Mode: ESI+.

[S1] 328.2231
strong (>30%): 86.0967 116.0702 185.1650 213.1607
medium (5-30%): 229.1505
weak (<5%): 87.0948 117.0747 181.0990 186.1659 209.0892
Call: [M+H]+ of C16H29N3O4; a weak lead is Leu-Val-Pro, CC(C)CC(N)C(=O)NC(C(=O)N1CCCC1C(=O)O)C(C)C or something close to it. Likely class: Carboxylic acids and derivatives. RT = 109 s.
Peak formulas, by exact mass: 213.1607: C11H21N2O2+; 185.1650: C10H21N2O+; 116.0702: C5H10NO2+; 86.0967: C5H12N+
Possible structures for C16H29N3O4 [M+H]+ (probability): Ile-Val-Pro, CCC(C)C(N)C(=O)NC(C(=O)N1CCCC1C(=O)O)C(C)C (0.10); Val-Ile-Pro, CCC(C)C(NC(=O)C(N)C(C)C)C(=O)N1CCCC1C(=O)O (0.08); Leu-Val-Pro, CC(C)CC(N)C(=O)NC(C(=O)N1CCCC1C(=O)O)C(C)C (0.06); Val-Leu-Pro, CC(C)CC(NC(=O)C(N)C(C)C)C(=O)N1CCCC1C(=O)O (0.04); something else (0.72)

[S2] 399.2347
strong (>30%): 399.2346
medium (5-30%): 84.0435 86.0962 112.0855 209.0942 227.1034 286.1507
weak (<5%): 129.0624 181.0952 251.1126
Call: Ion C17H31N6O5+, likely [M+H]+ of C17H30N6O5; structure open. RT = 109 s.
Peak formulas, by exact mass: 399.2346: C17H31N6O5+ precursor; 286.1507: C11H20N5O4+; 251.1126: C11H15N4O3+; 227.1034: C10H15N2O4+; 112.0855: C5H10N3+; 86.0962: C5H12N+; 84.0435: C4H6NO+

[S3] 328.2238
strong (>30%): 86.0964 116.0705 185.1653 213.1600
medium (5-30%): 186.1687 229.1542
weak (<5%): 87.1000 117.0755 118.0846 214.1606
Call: [M+H]+ of C16H29N3O4; a weak lead is Ile-Val-Pro, CCC(C)C(N)C(=O)NC(C(=O)N1CCCC1C(=O)O)C(C)C or something close to it. Likely class: Carboxylic acids and derivatives. RT = 110 s.
Peak formulas, by exact mass: 229.1542: C11H21N2O3+; 213.1600: C11H21N2O2+; 185.1653: C10H21N2O+; 116.0705: C5H10NO2+; 86.0964: C5H12N+
Possible structures for C16H29N3O4 [M+H]+ (probability): Val-Leu-Pro, CC(C)CC(NC(=O)C(N)C(C)C)C(=O)N1CCCC1C(=O)O (0.29); Val-Ile-Pro, CCC(C)C(NC(=O)C(N)C(C)C)C(=O)N1CCCC1C(=O)O (0.14); Ile-Val-Pro, CCC(C)C(N)C(=O)NC(C(=O)N1CCCC1C(=O)O)C(C)C (0.06); Leu-Val-Pro, CC(C)CC(N)C(=O)NC(C(=O)N1CCCC1C(=O)O)C(C)C (0.05); something else (0.46)

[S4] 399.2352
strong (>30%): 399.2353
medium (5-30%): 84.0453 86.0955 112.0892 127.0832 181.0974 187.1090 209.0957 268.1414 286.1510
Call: Ion C17H31N6O5+, likely [M+H]+ of C17H30N6O5; structure open. A better scan would help confirm this. RT = 110 s.
Peak formulas, by exact mass: 399.2353: C17H31N6O5+ precursor; 286.1510: C11H20N5O4+; 187.1090: C11H13N3+•; 181.0974: C9H13N2O2+; 86.0955: C5H12N+; 84.0453: C4H6NO+

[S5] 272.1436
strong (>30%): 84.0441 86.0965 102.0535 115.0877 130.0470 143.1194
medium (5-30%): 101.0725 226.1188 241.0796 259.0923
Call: By mass alone: 102.0535 C4H8NO2+, 86.0965 C5H12N+, 84.0441 C4H6NO+. Possible markers: 86.0965 (leucine or isoleucine immonium), 84.0441 (glutamate or glutamine fragment). RT = 110 s

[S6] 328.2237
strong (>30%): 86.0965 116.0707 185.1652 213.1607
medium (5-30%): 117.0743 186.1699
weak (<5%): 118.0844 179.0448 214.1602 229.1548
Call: [M+H]+ of C16H29N3O4; a weak lead is Ile-Val-Pro, CCC(C)C(N)C(=O)NC(C(=O)N1CCCC1C(=O)O)C(C)C or something close to it. Likely class: Carboxylic acids and derivatives. RT = 110 s.
Peak formulas, by exact mass: 229.1548: C11H21N2O3+; 213.1607: C11H21N2O2+; 185.1652: C10H21N2O+; 116.0707: C5H10NO2+; 86.0965: C5H12N+
Possible structures for C16H29N3O4 [M+H]+ (probability): Val-Leu-Pro, CC(C)CC(NC(=O)C(N)C(C)C)C(=O)N1CCCC1C(=O)O (0.29); Val-Ile-Pro, CCC(C)C(NC(=O)C(N)C(C)C)C(=O)N1CCCC1C(=O)O (0.14); Ile-Val-Pro, CCC(C)C(N)C(=O)NC(C(=O)N1CCCC1C(=O)O)C(C)C (0.06); Leu-Val-Pro, CC(C)CC(N)C(=O)NC(C(=O)N1CCCC1C(=O)O)C(C)C (0.05); something else (0.46)

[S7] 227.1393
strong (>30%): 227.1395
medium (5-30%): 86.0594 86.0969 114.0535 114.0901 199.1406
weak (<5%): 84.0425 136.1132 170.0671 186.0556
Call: The ion is C11H19N2O3+. A better scan would help confirm this. RT = 110 s.
Peak formulas, by exact mass: 170.0671: C7H10N2O3+•; 114.0901: C6H12NO+; 114.0535: C5H8NO2+; 86.0969: C5H12N+; 86.0594: C4H8NO+
Possible structures for C11H18N2O3 [M+H]+ (probability): cyclo(L-Leu-L-4-Hyp), CC(C)CC1NC(=O)C2CC(O)CN2C1=O (0.10); cyclo(2-Hydroxy-Pro-Leu), CC(C)CC1NC(=O)C2(O)CCCN2C1=O (0.04); CCC(C)C1NC(=O)C2CC(O)CN2C1=O (0.04); something else (0.82)

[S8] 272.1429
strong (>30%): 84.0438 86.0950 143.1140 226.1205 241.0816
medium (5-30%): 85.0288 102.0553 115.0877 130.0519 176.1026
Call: By mass alone: 102.0553 C4H8NO2+, 86.0950 C5H12N+, 85.0288 C4H5O2+, 84.0438 C4H6NO+. Possible markers: 86.0950 (leucine or isoleucine immonium), 84.0438 (glutamate or glutamine fragment). RT = 111 s

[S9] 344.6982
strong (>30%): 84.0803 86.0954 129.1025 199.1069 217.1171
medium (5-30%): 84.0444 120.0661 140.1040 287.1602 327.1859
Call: By mass alone: 86.0954 C5H12N+, 84.0803 C5H10N+, 84.0444 C4H6NO+. Possible markers: 86.0954 (leucine or isoleucine immonium), 84.0803 (lysine or pipecolate immonium), 84.0444 (glutamate or glutamine fragment). RT = 112 s

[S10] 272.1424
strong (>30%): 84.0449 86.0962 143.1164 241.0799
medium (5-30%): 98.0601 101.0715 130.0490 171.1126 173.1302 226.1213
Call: By mass alone: 101.0715 C4H9N2O+, 86.0962 C5H12N+, 84.0449 C4H6NO+. Possible markers: 86.0962 (leucine or isoleucine immonium), 84.0449 (glutamate or glutamine fragment). RT = 112 s

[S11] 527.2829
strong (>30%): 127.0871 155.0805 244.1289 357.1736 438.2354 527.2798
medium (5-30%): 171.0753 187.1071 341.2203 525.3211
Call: Ion C23H39N6O8+, likely [M+H]+ of C23H38N6O8; structure open. A better scan would help confirm this. RT = 113 s.
Peak formulas, by exact mass: 527.2798: C23H39N6O8+ precursor; 438.2354: C20H32N5O6+; 341.2203: C21H29N2O2+; 244.1289: C10H18N3O4+; 187.1071: C8H15N2O3+; 171.0753: C7H11N2O3+; 155.0805: C7H11N2O2+; 127.0871: C6H11N2O+

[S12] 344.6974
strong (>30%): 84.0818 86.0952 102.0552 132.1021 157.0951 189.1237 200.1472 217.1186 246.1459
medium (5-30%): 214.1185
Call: By mass alone: 132.1021 C6H14NO2+, 102.0552 C4H8NO2+, 86.0952 C5H12N+. Possible markers: 86.0952 (leucine or isoleucine immonium). RT = 113 s

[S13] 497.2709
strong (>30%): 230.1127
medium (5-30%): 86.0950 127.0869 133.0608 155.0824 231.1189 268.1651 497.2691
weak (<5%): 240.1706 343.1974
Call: [M+H]+ of C22H36N6O7; a weak lead is CCC(C)C(NC(=O)C1CCCN1C(=O)CN)C(=O)N1CCCC1C(=O)NC(CC(N)=O)C(=O)O or something close to it. Likely class: Polypeptides. RT = 114 s.
Peak formulas, by exact mass: 497.2691: C22H37N6O7+ precursor; 343.1974: C15H27N4O5+; 268.1651: C13H22N3O3+; 240.1706: C12H22N3O2+; 230.1127: C9H16N3O4+; 133.0608: C4H9N2O3+; 127.0869: C6H11N2O+; 86.0950: C5H12N+
Possible structures for C22H36N6O7 [M+H]+ (probability): CCC(C)C(NC(=O)C1CCCN1C(=O)CN)C(=O)N1CCCC1C(=O)NC(CC(N)=O)C(=O)O (0.30); CC(C)CC(NC(=O)C1CCCN1C(=O)CN)C(=O)N1CCCC1C(=O)NC(CC(N)=O)C(=O)O (in silico) (0.10); something else (0.60)

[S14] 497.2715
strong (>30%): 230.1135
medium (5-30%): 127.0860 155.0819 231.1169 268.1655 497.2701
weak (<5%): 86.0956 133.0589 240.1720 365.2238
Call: [M+H]+ of C22H36N6O7; a weak lead is CCC(C)C(NC(=O)C1CCCN1C(=O)CN)C(=O)N1CCCC1C(=O)NC(CC(N)=O)C(=O)O or something close to it. Likely class: Polypeptides. RT = 115 s.
Peak formulas, by exact mass: 497.2701: C22H37N6O7+ precursor; 268.1655: C13H22N3O3+; 230.1135: C9H16N3O4+; 155.0819: C7H11N2O2+; 127.0860: C6H11N2O+
Possible structures for C22H36N6O7 [M+H]+ (probability): CCC(C)C(NC(=O)C1CCCN1C(=O)CN)C(=O)N1CCCC1C(=O)NC(CC(N)=O)C(=O)O (0.30); CC(C)CC(NC(=O)C1CCCN1C(=O)CN)C(=O)N1CCCC1C(=O)NC(CC(N)=O)C(=O)O (in silico) (0.10); something else (0.60)

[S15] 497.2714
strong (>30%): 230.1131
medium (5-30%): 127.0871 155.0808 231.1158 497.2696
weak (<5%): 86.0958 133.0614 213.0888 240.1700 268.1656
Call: [M+H]+ of C22H36N6O7; a weak lead is CCC(C)C(NC(=O)C1CCCN1C(=O)CN)C(=O)N1CCCC1C(=O)NC(CC(N)=O)C(=O)O or something close to it. Likely class: Polypeptides. RT = 116 s.
Peak formulas, by exact mass: 497.2696: C22H37N6O7+ precursor; 268.1656: C13H22N3O3+; 240.1700: C12H22N3O2+; 230.1131: C9H16N3O4+; 155.0808: C7H11N2O2+; 127.0871: C6H11N2O+
Possible structures for C22H36N6O7 [M+H]+ (probability): CCC(C)C(NC(=O)C1CCCN1C(=O)CN)C(=O)N1CCCC1C(=O)NC(CC(N)=O)C(=O)O (0.30); CC(C)CC(NC(=O)C1CCCN1C(=O)CN)C(=O)N1CCCC1C(=O)NC(CC(N)=O)C(=O)O (in silico) (0.10); something else (0.60)

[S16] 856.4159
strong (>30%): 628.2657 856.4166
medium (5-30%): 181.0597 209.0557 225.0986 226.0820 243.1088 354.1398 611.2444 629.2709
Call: Not annotated. RT = 116 s

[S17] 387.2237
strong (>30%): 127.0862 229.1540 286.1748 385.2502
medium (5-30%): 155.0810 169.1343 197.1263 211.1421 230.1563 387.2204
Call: Tentative composition C17H31N4O6+. RT = 117 s.
Peak formulas, by exact mass: 387.2204: C17H31N4O6+ precursor; 286.1748: C13H24N3O4+; 229.1540: C11H21N2O3+; 211.1421: C11H19N2O2+; 169.1343: C9H17N2O+; 155.0810: C7H11N2O2+; 127.0862: C6H11N2O+
Possible structures for C17H30N4O6 [M+H]+ (probability): CCC(C)C(NC(=O)C1CCCN1C(=O)CNC(=O)C(N)C(C)O)C(=O)O (in silico) (0.05); CC(C)CC(NC(=O)C1CCCN1C(=O)CNC(=O)C(N)C(C)O)C(=O)O (in silico) (0.05); something else (0.90)

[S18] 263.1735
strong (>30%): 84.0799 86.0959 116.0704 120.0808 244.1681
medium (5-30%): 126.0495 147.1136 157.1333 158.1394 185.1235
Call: Tentative composition C15H23N2O2+. A better scan would help confirm this. RT = 117 s.
Peak formulas, by exact mass: 157.1333: C8H17N2O+; 147.1136: C6H15N2O2+; 120.0808: C8H10N+; 116.0704: C5H10NO2+; 86.0959: C5H12N+; 84.0799: C5H10N+

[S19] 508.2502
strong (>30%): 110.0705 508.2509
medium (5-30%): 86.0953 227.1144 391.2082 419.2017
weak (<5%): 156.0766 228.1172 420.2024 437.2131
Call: Ion C22H34N7O7+, likely [M+H]+ of C22H33N7O7; structure open. Likely class: Polypeptides. RT = 117 s.
Peak formulas, by exact mass: 508.2509: C22H34N7O7+ precursor; 437.2131: C19H29N6O6+; 419.2017: C19H27N6O5+; 391.2082: C18H27N6O4+; 156.0766: C6H10N3O2+; 110.0705: C5H8N3+; 86.0953: C5H12N+
Possible structures for C22H33N7O7 [M+H]+ (probability): CC(C)CC(NC(=O)CNC(=O)C1CCC(=O)N1)C(=O)NC(Cc1cnc[nH]1)C(=O)NC(C)C(=O)O (in silico) (0.12); CCC(C)C(NC(=O)CNC(=O)C1CCC(=O)N1)C(=O)NC(Cc1cnc[nH]1)C(=O)NC(C)C(=O)O (in silico) (0.07); something else (0.81)

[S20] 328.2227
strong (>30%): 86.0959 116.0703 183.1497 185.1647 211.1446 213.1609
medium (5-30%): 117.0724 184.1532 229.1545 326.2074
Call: [M+H]+ of C16H29N3O4; a weak lead is Ile-Val-Pro, CCC(C)C(N)C(=O)NC(C(=O)N1CCCC1C(=O)O)C(C)C or something close to it. Likely class: Carboxylic acids and derivatives. RT = 120 s.
Peak formulas, by exact mass: 229.1545: C11H21N2O3+; 211.1446: C11H19N2O2+; 185.1647: C10H21N2O+; 183.1497: C10H19N2O+; 116.0703: C5H10NO2+; 86.0959: C5H12N+
Possible structures for C16H29N3O4 [M+H]+ (probability): Val-Leu-Pro, CC(C)CC(NC(=O)C(N)C(C)C)C(=O)N1CCCC1C(=O)O (0.29); Val-Ile-Pro, CCC(C)C(NC(=O)C(N)C(C)C)C(=O)N1CCCC1C(=O)O (0.15); Ile-Val-Pro, CCC(C)C(N)C(=O)NC(C(=O)N1CCCC1C(=O)O)C(C)C (0.03); Leu-Val-Pro, CC(C)CC(N)C(=O)NC(C(=O)N1CCCC1C(=O)O)C(C)C (0.03); something else (0.50)

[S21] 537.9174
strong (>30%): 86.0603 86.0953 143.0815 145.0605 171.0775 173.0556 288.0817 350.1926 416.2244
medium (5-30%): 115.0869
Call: By mass alone: 115.0869 C5H11N2O+, 86.0953 C5H12N+, 86.0603 C4H8NO+. Possible markers: 86.0953 (leucine or isoleucine immonium). RT = 122 s

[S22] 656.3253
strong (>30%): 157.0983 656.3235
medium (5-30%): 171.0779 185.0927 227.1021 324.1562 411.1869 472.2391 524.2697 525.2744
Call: Ion C28H46N7O11+, likely [M+H]+ of C28H45N7O11; structure open. RT = 122 s.
Peak formulas, by exact mass: 656.3235: C28H46N7O11+ precursor; 472.2391: C20H34N5O8+; 185.0927: C8H13N2O3+; 171.0779: C10H9N3+•
Possible structures for C28H45N7O11 [M+H]+ (probability): CCC(C)C(NC(=O)C(CCC(=O)O)NC(=O)C1CCCN1C(=O)C1CCCN1C(=O)C(N)CO)C(=O)NC(CC(N)=O)C(=O)O (0.17); something else (0.83)

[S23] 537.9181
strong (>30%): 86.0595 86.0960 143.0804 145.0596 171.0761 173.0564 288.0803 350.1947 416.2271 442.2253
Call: By mass alone: 145.0596 C5H9N2O3+, 86.0960 C5H12N+, 86.0595 C4H8NO+. Possible markers: 86.0960 (leucine or isoleucine immonium). RT = 123 s

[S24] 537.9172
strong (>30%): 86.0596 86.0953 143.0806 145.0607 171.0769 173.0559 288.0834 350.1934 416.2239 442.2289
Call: By mass alone: 143.0806 C6H11N2O2+, 86.0953 C5H12N+, 86.0596 C4H8NO+. Possible markers: 86.0953 (leucine or isoleucine immonium). RT = 124 s

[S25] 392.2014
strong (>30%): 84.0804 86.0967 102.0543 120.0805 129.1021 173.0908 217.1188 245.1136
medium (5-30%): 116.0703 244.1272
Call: Tentative formulas, best first: C16H30N3O8+ (87% of fragment height). By mass alone: 120.0805 C8H10N+, 116.0703 C5H10NO2+, 102.0543 C4H8NO2+, 86.0967 C5H12N+, 84.0804 C5H10N+. Possible markers: 120.0805 (phenylalanine immonium), 86.0967 (leucine or isoleucine immonium), 84.0804 (lysine or pipecolate immonium). RT = 125 s

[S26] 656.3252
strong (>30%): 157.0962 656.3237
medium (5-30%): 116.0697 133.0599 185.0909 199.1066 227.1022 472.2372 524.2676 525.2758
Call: Tentative composition C28H46N7O11+. RT = 125 s.
Peak formulas, by exact mass: 656.3237: C28H46N7O11+ precursor; 199.1066: C9H15N2O3+; 185.0909: C8H13N2O3+; 157.0962: C7H13N2O2+; 133.0599: C4H9N2O3+; 116.0697: C5H10NO2+
Possible structures for C28H45N7O11 [M+H]+ (probability): CCC(C)C(NC(=O)C(CCC(=O)O)NC(=O)C1CCCN1C(=O)C1CCCN1C(=O)C(N)CO)C(=O)NC(CC(N)=O)C(=O)O (0.32); CC(C)CC(NC(=O)C(CO)NC(=O)C1CCCN1C(=O)C(N)CC(N)=O)C(=O)NC(CCC(=O)O)C(=O)N1CCCC1C(=O)O (0.04); something else (0.64)

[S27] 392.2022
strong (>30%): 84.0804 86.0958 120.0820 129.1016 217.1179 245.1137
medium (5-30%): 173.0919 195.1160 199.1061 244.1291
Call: Tentative formulas, best first: C16H30N3O8+ (80% of fragment height). By mass alone: 86.0958 C5H12N+, 84.0804 C5H10N+. Possible markers: 86.0958 (leucine or isoleucine immonium), 84.0804 (lysine or pipecolate immonium). RT = 126 s

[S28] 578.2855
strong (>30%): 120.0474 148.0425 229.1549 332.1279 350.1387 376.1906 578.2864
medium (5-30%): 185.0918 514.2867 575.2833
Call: Ion C24H44N5O9S+, likely [M+H]+ of C24H43N5O9S; structure open. RT = 126 s.
Peak formulas, by exact mass: 350.1387: C13H24N3O6S+; 229.1549: C11H21N2O3+; 185.0918: C8H13N2O3+; 148.0425: C5H10NO2S+; 120.0474: C4H10NOS+
Possible structures for C24H43N5O9S [M+H]+ (probability): CC(C)CC(NC(=O)C1CCCN1C(=O)C(CCS(C)=O)NC(=O)C(NC(=O)C(N)C(C)O)C(C)O)C(=O)O (in silico) (0.07); CCC(C)C(NC(=O)C1CCCN1C(=O)C(CCS(C)=O)NC(=O)C(NC(=O)C(N)C(C)O)C(C)O)C(=O)O (in silico) (0.03); something else (0.90)

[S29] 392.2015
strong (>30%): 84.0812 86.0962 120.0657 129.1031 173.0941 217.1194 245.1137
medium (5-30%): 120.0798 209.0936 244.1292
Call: Tentative formulas, best first: C16H30N3O8+ (80% of fragment height). By mass alone: 120.0657 C4H10NO3+, 86.0962 C5H12N+, 84.0812 C5H10N+. Possible markers: 86.0962 (leucine or isoleucine immonium), 84.0812 (lysine or pipecolate immonium). RT = 126 s

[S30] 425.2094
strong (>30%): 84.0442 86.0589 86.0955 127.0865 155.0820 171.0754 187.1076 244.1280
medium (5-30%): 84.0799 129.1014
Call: By mass alone: 86.0955 C5H12N+, 86.0589 C4H8NO+, 84.0799 C5H10N+, 84.0442 C4H6NO+. Possible markers: 86.0955 (leucine or isoleucine immonium), 84.0799 (lysine or pipecolate immonium), 84.0442 (glutamate or glutamine fragment). RT = 127 s

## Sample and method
Species named by the depositors: Homo sapiens
Instrument: maXis
Strain: Enterococcus faecalis R712
Extract: SPE, 100% methanol elution
Setting: aerobic
Medium: brain heart infusion broth
Method: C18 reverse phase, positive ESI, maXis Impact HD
Material: culture supernatant
Study: HMP cultures full set
